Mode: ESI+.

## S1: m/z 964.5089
83.0492 645 C5H7O+ | 101.0600 2627 C5H9O2+ | 111.0443 6543 C6H7O2+ | 129.0548 6958 C6H9O3+ | 147.0656 2805 C6H11O4+ | 183.1019 3389 C10H15O3+ | 201.1124 10000 C10H17O4+ | 255.1586 694 C14H23O4+ | 329.1593 1016 C16H25O7+ | 401.2173 2030 C20H33O8+ | 529.2648 584 | 601.3262 547
Assignment: Ion C46H78NO20+, likely [M+NH4]+ of C46H74O20; structure open. Class: Carboxylic acids and derivatives. (p = 0.88). Retention 5.9 min.
Candidates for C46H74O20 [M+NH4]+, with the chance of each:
- O=C(O)CCCCC(=O)OCCCCOC(=O)CCCCC(=O)OCCCCOC(=O)CCCCC(=O)OCCCCOC(=O)CCCCC(=O)OCCCCOC(=O)CCCCC(=O)O (in silico), p=0.15
- CCC(COC(=O)CCCCC(=O)O)OC(=O)CCCCC(=O)OCC(CC)OC(=O)CCCCC(=O)OC(CC)COC(=O)CCCCC(=O)OC(CC)COC(=O)CCCCC(=O)O (in silico), p=0.03
- something else, p=0.82

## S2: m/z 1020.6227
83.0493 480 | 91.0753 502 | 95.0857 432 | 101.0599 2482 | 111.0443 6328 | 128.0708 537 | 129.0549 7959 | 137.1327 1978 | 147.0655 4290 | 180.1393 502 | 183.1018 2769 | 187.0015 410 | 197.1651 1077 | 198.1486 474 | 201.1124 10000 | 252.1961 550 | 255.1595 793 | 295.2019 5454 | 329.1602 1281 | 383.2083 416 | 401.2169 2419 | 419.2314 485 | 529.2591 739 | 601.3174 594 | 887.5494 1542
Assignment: By mass alone: 147.0655 C6H11O4+, 137.1327 C10H17+, 129.0549 C6H9O3+, 128.0708 C6H10NO2+, 111.0443 C6H7O2+, 101.0599 C5H9O2+, 91.0753 C4H11O2+. Retention 5.9 min.

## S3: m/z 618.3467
83.0495 577 C5H7O+ | 101.0599 2759 C5H9O2+ | 111.0443 6846 C6H7O2+ | 125.0964 479 | 129.0548 7144 C6H9O3+ | 147.0655 2629 C6H11O4+ | 183.1019 4138 C10H15O3+ | 201.1124 10000 C10H17O4+ | 227.1284 544 C12H19O4+ | 255.1597 1410 C14H23O4+ | 329.1599 1008 C16H25O7+ | 383.2056 419 C20H31O7+ | 401.2175 1770 C20H33O8+ | 529.2645 452 C26H41O11+ (loss of C4H11NO) | 601.3244 843 C30H49O12+ (loss of NH3)
Assignment: Tentatively (AA-BD)3 cyclic, O=C1CCCCC(=O)OCCCCOC(=O)CCCCC(=O)OCCCCOC(=O)CCCCC(=O)OCCCCO1 (C30H48O12, [M+NH4]+). A better scan would help confirm this. (p = 0.63). Retention 5.9 min.
Candidates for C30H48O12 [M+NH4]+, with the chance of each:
- (AA-BD)3 cyclic, O=C1CCCCC(=O)OCCCCOC(=O)CCCCC(=O)OCCCCOC(=O)CCCCC(=O)OCCCCO1, p=0.63
- something else, p=0.37

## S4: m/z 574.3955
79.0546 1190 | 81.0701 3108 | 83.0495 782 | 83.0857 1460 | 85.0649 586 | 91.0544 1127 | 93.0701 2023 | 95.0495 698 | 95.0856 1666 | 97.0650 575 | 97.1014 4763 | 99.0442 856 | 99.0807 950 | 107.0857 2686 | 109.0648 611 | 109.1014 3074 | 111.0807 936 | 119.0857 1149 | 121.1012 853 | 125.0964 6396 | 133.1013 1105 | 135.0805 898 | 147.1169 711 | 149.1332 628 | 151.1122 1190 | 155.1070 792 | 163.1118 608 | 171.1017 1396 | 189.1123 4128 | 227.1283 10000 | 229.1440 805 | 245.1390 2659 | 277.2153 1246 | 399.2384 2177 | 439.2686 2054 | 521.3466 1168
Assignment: Ranked ion formulas (unconfirmed): C30H56NO9+ 0.73. Under C30H56NO9+: fragments: 521.3466 C30H49O7+, 399.2384 C21H35O7+, 245.1390 C12H21O5+, 229.1440 C12H21O4+, 227.1283 C12H19O4+, 189.1123 C9H17O4+, 171.1017 C9H15O3+, 163.1118 C11H15O+, 155.1070 C9H15O2+, 151.1122 C10H15O+, 149.1332 C11H17+, 147.1169 C11H15+, 135.0805 C9H11O+, 133.1013 C10H13+, 119.0857 C9H11+, 111.0807 C7H11O+, 109.1014 C8H13+, 109.0648 C7H9O+, 107.0857 C8H11+, 99.0807 C6H11O+, 99.0442 C5H7O2+, 97.1014 C7H13+, 97.0650 C6H9O+, 95.0856 C7H11+, 95.0495 C6H7O+, 93.0701 C7H9+, 91.0544 C7H7+, 85.0649 C5H9O+, 83.0857 C6H11+, 83.0495 C5H7O+, 81.0701 C6H9+, 79.0546 C6H7+. Retention 5.9 min.

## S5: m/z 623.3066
81.0701 5342 C6H9+ | 83.0858 3723 C6H11+ | 93.0701 4662 C7H9+ | 95.0858 10000 C7H11+ | 97.1016 2737 C7H13+ | 105.0701 5010 C8H9+ | 107.0859 8668 C8H11+ | 109.1016 5085 C8H13+ | 111.0807 2490 C7H11O+ | 119.0858 5362 C9H11+ | 121.1013 4481 | 125.0963 3207 | 131.0856 1943 C10H11+ | 133.1016 5140 C10H13+ | 135.0805 2712 C9H11O+ | 135.1168 2493 C10H15+ | 137.1326 3784 C10H17+ | 145.1013 2695 C11H13+ | 147.1174 2905 C11H15+ | 155.1431 3204 C10H19O+ | 159.1175 2807 C12H15+ | 161.0965 2078 C11H13O+ | 163.1122 2942 C11H15O+ | 173.0966 2982 C12H13O+ | 175.1482 2756 C13H19+ | 185.1332 3280 C14H17+ | 199.1122 1930 C14H15O+ | 203.1796 2235 C15H23+ | 211.1123 2396 C15H15O+ | 215.1433 4433 C15H19O+ | 225.1279 2896 C16H17O+ | 227.1438 2582 C16H19O+ | 229.1595 1967 C16H21O+ | 435.3289 5673 | 605.4225 6206 | 623.3070 9085 C30H48NaO12+ (precursor)
Assignment: Tentative composition C30H48NaO12+. This ion alone may not settle the call. (p = 0.54). Retention 5.9 min.

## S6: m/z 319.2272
79.0544 1511 C6H7+ | 81.0701 2827 C6H9+ | 85.1013 1309 C6H13+ | 89.0599 5508 | 91.0543 1306 C7H7+ | 93.0700 3247 C7H9+ | 95.0492 1049 C6H7O+ | 95.0855 2791 C7H11+ | 99.0802 992 C6H11O+ | 105.0698 2578 C8H9+ | 107.0492 1255 C7H7O+ | 107.0857 3208 C8H11+ | 109.0651 1125 C7H9O+ | 109.1014 2003 C8H13+ | 119.0859 2296 C9H11+ | 121.0652 984 C8H9O+ | 121.1016 2296 | 123.0807 1387 C8H11O+ | 131.0857 1295 C10H11+ | 133.0865 1100 | 133.1011 2805 C10H13+ | 135.0808 2161 C9H11O+ | 145.1016 1136 C11H13+ | 147.1175 1758 C11H15+ | 149.0961 1805 C10H13O+ | 149.1331 1176 C11H17+ | 151.0967 1560 | 151.1123 1349 C10H15O+ | 161.1327 1326 C12H17+ | 163.1113 1165 C11H15O+ | 177.1276 1407 C12H17O+ | 191.1425 1037 C13H19O+ | 255.2116 1130 C19H27+ (loss of CH2O2 + H2O) | 273.1860 1586 C18H25O2+ (loss of C2H6O) | 301.2161 3140 C20H29O2+ (loss of H2O) | 319.2263 10000 C20H31O3+ (precursor)
Assignment: Ion C20H31O3+, likely [M+H]+ of C20H30O3; structure open. (p = 0.70). Retention 5.9 min.
Candidates, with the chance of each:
- Steviol, C=C1CC23CCC4C(C)(C(=O)O)CCCC4(C)C2CCC1(O)C3 as [M+H]+, p=0.46
- C=C1CCC2C(C)(C(=O)O)CCCC2(C)C1CCC(=CCO)CO as [M+H-H2O]+, p=0.06
- Epoxyeicosatetraenoic acid, O=C(O)CCCCCCCCCCCC=CC=CC=CC1=CO1 as [M+H]+, p=0.04
- something else, p=0.44

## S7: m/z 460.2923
81.0700 1088 C6H9+ | 83.0490 471 C5H7O+ | 83.0859 473 C6H11+ | 85.1015 1595 C6H13+ | 89.0599 10000 C4H9O2+ | 93.0698 594 C7H9+ | 95.0494 589 C6H7O+ | 95.0857 1510 C7H11+ | 97.0649 1021 C6H9O+ | 99.0443 1098 C5H7O2+ | 105.0700 1017 C8H9+ | 107.0853 1329 C8H11+ | 108.9271 465 | 109.0647 709 C7H9O+ | 109.1015 1561 C8H13+ | 121.1013 713 | 123.0808 687 C8H11O+ | 125.0959 931 | 133.0863 4150 C6H13O3+ | 135.0806 678 C9H11O+ | 139.1110 557 C9H15O+ | 145.1008 482 C11H13+ | 147.1175 753 C11H15+ | 149.0964 879 C10H13O+ | 150.0992 513 | 163.1119 866 C11H15O+ | 164.9091 512 | 177.1125 855 C8H17O4+ | 195.1231 3425 C8H19O5+ | 217.1595 566 C15H21O+ | 257.2500 544 | 280.1736 533 | 290.8083 489 | 363.3111 8647
Assignment: Ion C23H42NO8+, likely [M+NH4]+ of C23H38O8; structure open. A better scan would help confirm this. (p = 0.73). Retention 5.9 min.

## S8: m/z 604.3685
79.0544 1708 C6H7+ | 81.0702 2539 C6H9+ | 83.0493 814 C5H7O+ | 83.0857 2996 C6H11+ | 91.0547 942 C7H7+ | 93.0701 1587 C7H9+ | 95.0858 2413 C7H11+ | 97.1013 5811 C7H13+ | 98.1048 1178 | 99.0444 1020 C5H7O2+ | 107.0857 2722 C8H11+ | 108.0888 879 | 109.1017 2773 C8H13+ | 111.0802 1116 C7H11O+ | 121.1014 887 | 123.0808 1085 C8H11O+ | 125.0963 10000 | 126.0998 1562 | 133.1019 1038 C10H13+ | 135.0807 1381 C9H11O+ | 143.1071 1251 C8H15O2+ | 147.1173 994 C11H15+ | 153.0913 2502 C9H13O2+ | 171.1020 978 C9H15O3+ | 189.1126 4971 C9H17O4+ | 190.1155 1080 | 213.1129 887 C11H17O4+ | 217.1436 1398 C11H21O4+ | 227.1283 5518 C12H19O4+ | 228.1315 1587 | 245.1383 1177 C12H21O5+ | 369.2292 1149 C20H33O6+ | 388.2432 830 | 416.2740 1194 | 444.2678 1097 | 586.3623 1344
Assignment: Tentative composition C30H54NO11+. A better scan would help confirm this. (p = 0.68). Retention 5.9 min.

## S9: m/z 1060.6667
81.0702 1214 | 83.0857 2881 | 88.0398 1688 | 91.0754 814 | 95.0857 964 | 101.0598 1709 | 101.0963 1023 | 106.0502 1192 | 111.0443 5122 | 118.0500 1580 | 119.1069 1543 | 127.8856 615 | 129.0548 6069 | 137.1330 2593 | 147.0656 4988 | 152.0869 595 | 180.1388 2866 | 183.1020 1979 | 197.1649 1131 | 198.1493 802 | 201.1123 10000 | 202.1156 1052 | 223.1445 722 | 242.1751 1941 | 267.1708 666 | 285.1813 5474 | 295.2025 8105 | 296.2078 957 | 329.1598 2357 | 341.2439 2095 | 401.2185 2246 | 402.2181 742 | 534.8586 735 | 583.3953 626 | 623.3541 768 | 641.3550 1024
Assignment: By mass alone: 147.0656 C6H11O4+, 137.1330 C10H17+, 129.0548 C6H9O3+, 119.1069 C6H15O2+, 118.0500 C4H8NO3+, 111.0443 C6H7O2+, 106.0502 C3H8NO3+, 101.0963 C6H13O+, 101.0598 C5H9O2+, 95.0857 C7H11+, 91.0754 C4H11O2+, 88.0398 C3H6NO2+, 83.0857 C6H11+, 81.0702 C6H9+. Retention 5.9 min.

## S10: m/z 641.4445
81.0701 4680 C6H9+ | 83.0857 2084 C6H11+ | 93.0702 2299 C7H9+ | 95.0857 8506 C7H11+ | 97.1013 1639 C7H13+ | 105.0699 2386 C8H9+ | 107.0858 3691 C8H11+ | 109.1014 3240 C8H13+ | 119.0861 1764 C9H11+ | 121.1014 1718 | 133.1011 1494 C10H13+ | 135.0806 1617 C9H11O+ | 135.1170 1332 C10H15+ | 137.1327 8955 C10H17+ | 145.1012 1603 C11H13+ | 147.1167 1324 C11H15+ | 155.1433 2534 C10H19O+ | 159.0803 1729 C11H11O+ | 161.0964 1278 C11H13O+ | 171.1171 1287 C13H15+ | 173.0958 2123 C12H13O+ | 185.0965 1320 C13H13O+ | 197.0964 1566 C14H13O+ | 199.1123 1365 C14H15O+ | 215.1426 2108 C15H19O+ | 225.1279 1461 C16H17O+ | 227.1436 1261 C16H19O+ | 229.1592 2834 C16H21O+ | 241.1586 2988 C17H21O+ | 279.1744 1311 C20H23O+ | 281.1904 3237 C20H25O+ | 417.3142 1749 C30H41O+ | 435.3266 4626 C30H43O2+ | 605.4230 3425 C39H57O5+ (loss of 2 H2O) | 623.4316 10000 C39H59O6+ (loss of H2O) | 641.4537 1990
Assignment: Tentative composition C39H61O7+. This ion alone may not settle the call. (p = 0.67). Retention 6.0 min.

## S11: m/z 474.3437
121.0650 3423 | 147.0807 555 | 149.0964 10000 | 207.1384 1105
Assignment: Ranked ion formulas (unconfirmed): C25H48NO7+ 0.90. Under C25H48NO7+: fragment formulas: 207.1384 C13H19O2+, 149.0964 C10H13O+, 147.0807 C10H11O+, 121.0650 C8H9O+. Retention 6.0 min.

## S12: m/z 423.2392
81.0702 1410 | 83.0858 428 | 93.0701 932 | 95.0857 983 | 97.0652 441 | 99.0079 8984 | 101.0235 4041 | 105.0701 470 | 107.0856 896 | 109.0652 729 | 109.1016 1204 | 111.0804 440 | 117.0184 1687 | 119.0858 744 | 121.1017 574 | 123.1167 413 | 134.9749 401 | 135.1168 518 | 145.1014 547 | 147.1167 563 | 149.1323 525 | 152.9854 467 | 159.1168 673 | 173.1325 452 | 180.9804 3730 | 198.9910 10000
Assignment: By mass alone: 159.1168 C12H15+, 149.1323 C11H17+, 147.1167 C11H15+, 145.1014 C11H13+, 135.1168 C10H15+, 119.0858 C9H11+, 117.0184 C4H5O4+, 109.1016 C8H13+, 109.0652 C7H9O+, 107.0856 C8H11+, 101.0235 C4H5O3+, 99.0079 C4H3O3+, 95.0857 C7H11+, 93.0701 C7H9+, 81.0702 C6H9+. Retention 6.0 min.

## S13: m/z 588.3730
79.0545 831 C6H7+ | 81.0703 1516 C6H9+ | 83.0859 1392 C6H11+ | 85.0649 455 C5H9O+ | 91.0546 1072 C7H7+ | 93.0701 1481 C7H9+ | 95.0856 1285 C7H11+ | 97.1014 3796 C7H13+ | 107.0858 1740 C8H11+ | 109.0648 498 C7H9O+ | 109.1014 10000 C8H13+ | 111.0808 859 C7H11O+ | 119.0857 956 C9H11+ | 121.1013 532 | 125.0964 6685 | 133.1014 460 C10H13+ | 135.0805 891 C9H11O+ | 137.0963 753 C9H13O+ | 143.1068 447 C8H15O2+ | 147.1170 448 C11H15+ | 153.0914 1036 C9H13O2+ | 155.1065 1342 C9H15O2+ | 171.1018 1328 C9H15O3+ | 173.1177 2720 C9H17O3+ | 189.1125 5405 C9H17O4+ | 193.1233 415 C12H17O2+ | 227.1057 432 | 227.1282 8516 C12H19O4+ | 229.1442 731 C12H21O4+ | 381.2278 3206 C21H33O6+ | 383.2434 4546 C21H35O6+ | 399.2386 8218 C21H35O7+ | 553.3372 3752 C30H49O9+ (loss of H2O + NH3)
Assignment: Tentative composition C30H54NO10+. Retention 6.0 min.

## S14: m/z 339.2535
79.0545 1963 C6H7+ | 81.0702 4055 C6H9+ | 83.0858 3518 C6H11+ | 91.0543 1322 C7H7+ | 93.0703 2852 C7H9+ | 95.0494 2690 C6H7O+ | 95.0857 6704 C7H11+ | 97.1014 2457 C7H13+ | 99.0804 3015 C6H11O+ | 105.0699 2190 C8H9+ | 107.0857 3569 C8H11+ | 109.0651 1710 C7H9O+ | 109.1014 4995 C8H13+ | 111.0808 1758 C7H11O+ | 119.0858 2467 C9H11+ | 121.1015 1804 | 125.0963 2727 | 131.0860 1663 C10H11+ | 133.1013 3042 C10H13+ | 135.0806 1493 C9H11O+ | 135.1171 1840 C10H15+ | 137.0960 1602 C9H13O+ | 139.1121 1956 C9H15O+ | 145.1015 1492 C11H13+ | 147.1172 1672 C11H15+ | 151.1123 3269 C10H15O+ | 155.1071 1658 C9H15O2+ | 159.1171 1964 C12H15+ | 163.1115 2944 C11H15O+ | 165.1277 1279 C11H17O+ | 177.1277 2268 C12H17O+ | 195.1385 1820 C12H19O2+ | 275.2013 4648 C18H27O2+ (loss of C2H8O2) | 293.2117 10000 C18H29O3+ (loss of C2H6O) | 321.2430 2925 C20H33O3+ (loss of H2O) | 339.2518 2776 C20H35O4+ (precursor)
Assignment: A weak lead: FA 18:3;O2 ethyl ester, C20H34O4, [M+H]+. (p = 0.51). Retention 6.0 min.

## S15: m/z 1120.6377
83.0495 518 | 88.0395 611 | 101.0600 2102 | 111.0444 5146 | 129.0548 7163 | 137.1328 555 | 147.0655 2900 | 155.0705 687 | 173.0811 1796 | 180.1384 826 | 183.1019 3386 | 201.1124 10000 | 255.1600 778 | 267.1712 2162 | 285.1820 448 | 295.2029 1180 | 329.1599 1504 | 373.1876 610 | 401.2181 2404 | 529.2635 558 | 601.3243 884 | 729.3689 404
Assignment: By mass alone: 155.0705 C8H11O3+, 147.0655 C6H11O4+, 137.1328 C10H17+, 129.0548 C6H9O3+, 111.0444 C6H7O2+, 101.0600 C5H9O2+, 88.0395 C3H6NO2+, 83.0495 C5H7O+. Retention 6.0 min.

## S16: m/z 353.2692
79.0546 4097 C6H7+ | 81.0702 10000 C6H9+ | 83.0494 1331 C5H7O+ | 83.0858 4009 C6H11+ | 91.0544 1353 C7H7+ | 93.0701 7144 C7H9+ | 95.0857 9561 C7H11+ | 97.0651 2089 C6H9O+ | 97.1014 2786 C7H13+ | 99.0805 1348 C6H11O+ | 107.0858 6436 C8H11+ | 109.1013 5586 C8H13+ | 111.0804 1678 C7H11O+ | 117.0550 4277 C5H9O3+ | 119.0856 2275 C9H11+ | 121.1014 5547 | 123.1170 2744 C9H15+ | 125.0963 1796 | 131.0857 1943 C10H11+ | 133.1015 1407 C10H13+ | 135.1170 4805 C10H15+ | 137.1323 1316 C10H17+ | 145.1013 2183 C11H13+ | 147.1167 1813 C11H15+ | 149.1327 2603 C11H17+ | 153.1277 4749 C10H17O+ | 159.1174 1461 C12H15+ | 161.1326 1285 C12H17+ | 163.1121 1384 C11H15O+ | 163.1486 1428 C12H19+ | 173.1325 1614 C13H17+ | 233.2271 1287 C17H29+ | 243.2121 1919 C18H27+ | 261.2218 4192 C18H29O+ (loss of C3H8O3) | 279.2328 2612 C18H31O2+ (loss of C3H6O2) | 353.2685 6685 C21H37O4+ (precursor)
Assignment: A weak lead: MG 18:3, C21H36O4, [M+H]+. (p = 0.55). Retention 6.0 min.

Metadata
Source given for the study: Homo sapiens
Acquired on: Q Exactive
Setting: house
Material: surface swab
Extract: ethanol
Data set: Homechem LCMS data
Repository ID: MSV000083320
